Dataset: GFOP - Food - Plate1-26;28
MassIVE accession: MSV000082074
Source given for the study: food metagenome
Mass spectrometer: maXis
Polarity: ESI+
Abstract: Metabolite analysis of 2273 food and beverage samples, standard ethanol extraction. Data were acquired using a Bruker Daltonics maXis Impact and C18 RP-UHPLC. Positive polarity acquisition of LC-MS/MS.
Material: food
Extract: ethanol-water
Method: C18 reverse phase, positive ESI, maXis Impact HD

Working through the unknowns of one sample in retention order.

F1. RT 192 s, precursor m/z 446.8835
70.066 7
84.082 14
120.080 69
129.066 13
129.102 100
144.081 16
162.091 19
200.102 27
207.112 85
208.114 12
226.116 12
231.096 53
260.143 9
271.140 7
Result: By mass alone: 144.081 C10H10N+, 84.082 C5H10N+, 70.066 C4H8N+.

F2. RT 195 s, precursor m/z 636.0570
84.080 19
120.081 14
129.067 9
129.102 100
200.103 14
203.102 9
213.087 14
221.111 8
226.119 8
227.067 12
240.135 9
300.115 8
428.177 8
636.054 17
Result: By mass alone: 120.081 C8H10N+, 84.080 C5H10N+. Possible markers: 84.080 (lysine or pipecolate immonium).

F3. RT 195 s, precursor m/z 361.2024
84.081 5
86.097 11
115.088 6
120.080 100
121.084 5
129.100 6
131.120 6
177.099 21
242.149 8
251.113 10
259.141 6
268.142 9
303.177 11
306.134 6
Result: By mass alone: 120.080 C8H10N+, 115.088 C5H11N2O+, 86.097 C5H12N+, 84.081 C5H10N+. Possible markers: 120.080 (phenylalanine immonium).

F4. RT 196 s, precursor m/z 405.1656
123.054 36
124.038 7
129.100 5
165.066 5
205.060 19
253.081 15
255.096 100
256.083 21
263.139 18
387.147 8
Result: Candidate ion formulas, none certain: C20H25N2O7+ 0.32.

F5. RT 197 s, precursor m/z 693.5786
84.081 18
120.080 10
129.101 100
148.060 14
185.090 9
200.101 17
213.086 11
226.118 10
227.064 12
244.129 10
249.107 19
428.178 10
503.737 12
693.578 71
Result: By mass alone: 120.080 C8H10N+, 84.081 C5H10N+. Possible markers: 84.081 (lysine or pipecolate immonium).

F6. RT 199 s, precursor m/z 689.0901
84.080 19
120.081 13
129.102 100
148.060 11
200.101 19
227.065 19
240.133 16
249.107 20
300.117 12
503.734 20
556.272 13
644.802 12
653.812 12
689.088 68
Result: By mass alone: 120.081 C8H10N+, 84.080 C5H10N+. Possible markers: 84.080 (lysine or pipecolate immonium).

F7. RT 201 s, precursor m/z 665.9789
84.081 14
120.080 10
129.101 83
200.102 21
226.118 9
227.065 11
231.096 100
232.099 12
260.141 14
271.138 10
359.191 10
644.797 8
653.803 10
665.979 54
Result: By mass alone: 84.081 C5H10N+.

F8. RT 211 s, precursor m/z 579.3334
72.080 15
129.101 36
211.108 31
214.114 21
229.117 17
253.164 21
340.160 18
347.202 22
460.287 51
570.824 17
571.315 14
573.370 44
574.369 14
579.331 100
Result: By mass alone: 72.080 C4H10N+.

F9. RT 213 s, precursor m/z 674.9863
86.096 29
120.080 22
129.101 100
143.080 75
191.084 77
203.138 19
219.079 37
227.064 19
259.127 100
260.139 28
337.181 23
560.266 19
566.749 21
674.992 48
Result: By mass alone: 120.080 C8H10N+, 86.096 C5H12N+. Possible markers: 120.080 (phenylalanine immonium), 86.096 (leucine or isoleucine immonium).

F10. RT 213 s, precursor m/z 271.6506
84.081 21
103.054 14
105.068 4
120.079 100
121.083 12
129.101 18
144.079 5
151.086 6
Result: Unassigned.

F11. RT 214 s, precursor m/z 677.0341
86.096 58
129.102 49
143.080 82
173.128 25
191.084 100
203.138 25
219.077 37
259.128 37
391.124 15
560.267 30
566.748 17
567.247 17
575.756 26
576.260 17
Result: By mass alone: 86.096 C5H12N+. Possible markers: 86.096 (leucine or isoleucine immonium).

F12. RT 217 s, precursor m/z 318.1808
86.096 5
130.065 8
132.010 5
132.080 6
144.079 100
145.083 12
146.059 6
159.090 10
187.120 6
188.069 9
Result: Tentative composition C17H24N3O3+. Class: Indoles and derivatives. (p = 0.54).
Ranked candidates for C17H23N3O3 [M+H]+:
  tryptophylisoleucine, CCC(C)C(NC(=O)C(N)Cc1c[nH]c2ccccc12)C(=O)O 15%
  CC(C)CC(NC(=O)C(N)Cc1c[nH]c2ccccc12)C(=O)O 3%
  none of these 82%
Annotated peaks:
  86.096: C5H12N+
  130.065: C9H8N+
  132.080: C9H10N+
  144.079: C10H10N+
  146.059: C9H8NO+
  159.090: C10H11N2+
  188.069: C11H10NO2+

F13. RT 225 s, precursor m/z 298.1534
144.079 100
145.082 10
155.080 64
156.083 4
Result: Ion C17H20N3O2+, likely [M+H]+ of C17H19N3O2; structure open. (p = 0.81).
Annotated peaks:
  144.079: C10H10N+
  155.080: C7H11N2O2+

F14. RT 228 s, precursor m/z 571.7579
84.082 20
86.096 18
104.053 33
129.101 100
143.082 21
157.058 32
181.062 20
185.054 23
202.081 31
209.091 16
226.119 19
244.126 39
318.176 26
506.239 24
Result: By mass alone: 86.096 C5H12N+. Possible markers: 86.096 (leucine or isoleucine immonium).

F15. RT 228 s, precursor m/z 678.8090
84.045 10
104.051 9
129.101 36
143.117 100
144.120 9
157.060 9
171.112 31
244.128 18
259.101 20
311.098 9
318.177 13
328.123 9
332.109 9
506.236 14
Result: By mass alone: 84.045 C4H6NO+.

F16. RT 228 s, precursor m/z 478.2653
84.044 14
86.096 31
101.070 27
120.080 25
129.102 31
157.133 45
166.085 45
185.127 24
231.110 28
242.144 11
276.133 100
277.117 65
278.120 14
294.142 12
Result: Tentative composition C21H37N5NaO6+. This ion alone may not settle the call. (p = 0.52).
Annotated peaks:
  84.044: C4H6NO+
  86.096: C5H12N+
  101.070: C4H9N2O+
  120.080: C8H10N+
  129.102: C6H13N2O+
  157.133: C8H17N2O+
  185.127: C9H17N2O2+

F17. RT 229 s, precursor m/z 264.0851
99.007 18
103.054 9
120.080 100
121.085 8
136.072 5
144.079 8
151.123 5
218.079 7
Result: Likely O=C(O)C=CC(=O)NC(Cc1ccccc1)C(=O)O (C13H13NO5, [M+H]+). (p = 0.75).
Ranked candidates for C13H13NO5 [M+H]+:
  O=C(O)C=CC(=O)NC(Cc1ccccc1)C(=O)O 75%
  none of these 25%
Annotated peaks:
  99.007: C4H3O3+ from *C(=O)C=CC(=O)O
  103.054: C8H7+
  120.080: C8H10N+ phenylalanine immonium
  144.079: C10H10N+
  218.079: C12H12NO3+ loss of CH2O2

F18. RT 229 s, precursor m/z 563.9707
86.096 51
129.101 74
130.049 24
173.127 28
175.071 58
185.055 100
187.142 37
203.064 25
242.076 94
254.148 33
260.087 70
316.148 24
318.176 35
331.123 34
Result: By mass alone: 86.096 C5H12N+. Possible markers: 86.096 (leucine or isoleucine immonium).

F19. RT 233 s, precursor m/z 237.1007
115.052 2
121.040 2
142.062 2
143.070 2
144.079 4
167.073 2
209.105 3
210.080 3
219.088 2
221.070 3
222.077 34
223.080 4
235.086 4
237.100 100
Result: Tentatively 7,12-dihydro-6H-indolo[2,3-a]quinolizin-4-one, O=c1cccc2n1CCc1c-2[nH]c2ccccc12 (C15H12N2O, [M+H]+). (p = 0.53).
Ranked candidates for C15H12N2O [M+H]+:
  7,12-dihydro-6H-indolo[2,3-a]quinolizin-4-one, O=c1cccc2n1CCc1c-2[nH]c2ccccc12 53%
  CN1c2cccc3c2N2c4c(cccc4O3)CC12 3%
  none of these 44%
Annotated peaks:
  115.052: C9H7+
  121.040: C6H5N2O+
  144.079: C10H10N+ loss of C5H3NO
  209.105: C14H13N2+ loss of CO
  221.070: C14H9N2O+ loss of CH4
  237.100: C15H13N2O+ (precursor)

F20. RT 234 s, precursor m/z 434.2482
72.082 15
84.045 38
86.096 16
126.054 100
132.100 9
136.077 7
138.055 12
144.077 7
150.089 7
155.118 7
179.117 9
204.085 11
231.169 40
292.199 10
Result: Ion C19H36N3O8+, likely [M+H]+ of C19H35N3O8; structure open. (p = 0.83).
Annotated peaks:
  72.082: C4H10N+
  84.045: C4H6NO+
  86.096: C5H12N+
  126.054: C6H8NO2+
  138.055: C7H8NO2+
  144.077: C5H10N3O2+
  150.089: C9H12NO+
  155.118: C8H15N2O+
  179.117: C10H15N2O+
  204.085: C8H14NO5+
  231.169: C11H23N2O3+
  292.199: C16H26N3O2+

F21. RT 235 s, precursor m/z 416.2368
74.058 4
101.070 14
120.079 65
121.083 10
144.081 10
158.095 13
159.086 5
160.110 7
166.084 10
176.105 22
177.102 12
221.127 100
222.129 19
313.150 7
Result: Tentative composition C19H34N3O7+. This ion alone may not settle the call. (p = 0.86).
Annotated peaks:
  101.070: C4H9N2O+
  120.079: C8H10N+
  144.081: C10H10N+
  158.095: C11H12N+
  160.110: C11H14N+
  166.084: C9H12NO2+
  176.105: C11H14NO+
  177.102: C10H13N2O+
  221.127: C12H17N2O2+

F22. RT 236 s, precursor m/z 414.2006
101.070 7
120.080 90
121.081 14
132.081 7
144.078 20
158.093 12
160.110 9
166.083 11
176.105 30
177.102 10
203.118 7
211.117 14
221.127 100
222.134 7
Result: Likely Thr-Phe-Phe, CC(O)C(N)C(=O)NC(Cc1ccccc1)C(=O)NC(Cc1ccccc1)C(=O)O or a close isomer (C22H27N3O5, [M+H]+). (p = 0.71).
Ranked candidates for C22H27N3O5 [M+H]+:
  Thr-Phe-Phe, CC(O)C(N)C(=O)NC(Cc1ccccc1)C(=O)NC(Cc1ccccc1)C(=O)O 71%
  none of these 29%
Annotated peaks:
  101.070: C4H9N2O+
  120.080: C8H10N+
  132.081: C9H10N+
  160.110: C11H14N+
  176.105: C11H14NO+
  177.102: C10H13N2O+
  203.118: C12H15N2O+
  221.127: C12H17N2O2+
  222.134: C9H20NO5+

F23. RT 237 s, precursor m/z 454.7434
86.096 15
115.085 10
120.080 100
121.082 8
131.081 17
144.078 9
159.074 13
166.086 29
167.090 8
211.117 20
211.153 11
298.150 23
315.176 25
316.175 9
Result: By mass alone: 115.085 C5H11N2O+, 86.096 C5H12N+. Possible markers: 86.096 (leucine or isoleucine immonium).

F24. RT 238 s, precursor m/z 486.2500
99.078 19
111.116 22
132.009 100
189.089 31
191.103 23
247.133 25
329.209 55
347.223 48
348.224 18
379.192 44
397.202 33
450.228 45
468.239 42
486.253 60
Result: Losses from the precursor: H2O to 468.239, 2 H2O to 450.228. By mass alone: 111.116 C8H15+.

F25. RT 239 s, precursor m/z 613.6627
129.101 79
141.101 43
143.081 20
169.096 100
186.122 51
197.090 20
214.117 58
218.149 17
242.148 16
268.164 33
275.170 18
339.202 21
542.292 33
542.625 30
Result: Not annotated.

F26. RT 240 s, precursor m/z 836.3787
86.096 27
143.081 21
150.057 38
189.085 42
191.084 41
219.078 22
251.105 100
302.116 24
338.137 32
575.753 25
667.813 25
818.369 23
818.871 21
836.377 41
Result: Losses from the precursor: H2O to 818.369. By mass alone: 86.096 C5H12N+. Possible markers: 86.096 (leucine or isoleucine immonium).

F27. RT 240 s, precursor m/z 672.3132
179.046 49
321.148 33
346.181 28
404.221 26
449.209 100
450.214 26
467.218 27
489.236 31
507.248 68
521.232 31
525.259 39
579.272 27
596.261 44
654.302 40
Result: Losses from the precursor: H2O to 654.302. Candidate ion formulas, none certain: C32H51NO12P+ 0.73. Top candidate: [M+H]+ of C32H50NO12P. Assuming C32H51NO12P+: peaks explained: 654.302 C32H49NO11P+, 596.261 C29H43NO10P+, 525.259 C27H42O8P+, 507.248 C27H40O7P+, 467.218 C24H36O7P+, 404.221 C19H35NO6P+, 346.181 C23H24NO2+, 321.148 C21H21O3+, 179.046 C6H12O4P+.

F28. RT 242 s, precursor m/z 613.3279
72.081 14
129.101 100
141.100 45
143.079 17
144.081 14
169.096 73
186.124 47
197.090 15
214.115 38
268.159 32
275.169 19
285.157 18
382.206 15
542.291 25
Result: By mass alone: 144.081 C10H10N+, 72.081 C4H10N+.

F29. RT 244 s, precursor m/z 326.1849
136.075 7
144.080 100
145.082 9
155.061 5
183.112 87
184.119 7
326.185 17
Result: Ion C19H24N3O2+, likely [M+H]+ of C19H23N3O2; structure open. (p = 0.76).
Annotated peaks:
  136.075: C8H10NO+
  144.080: C10H10N+
  155.061: C10H7N2+
  183.112: C9H15N2O2+
  326.185: C19H24N3O2+ (precursor)
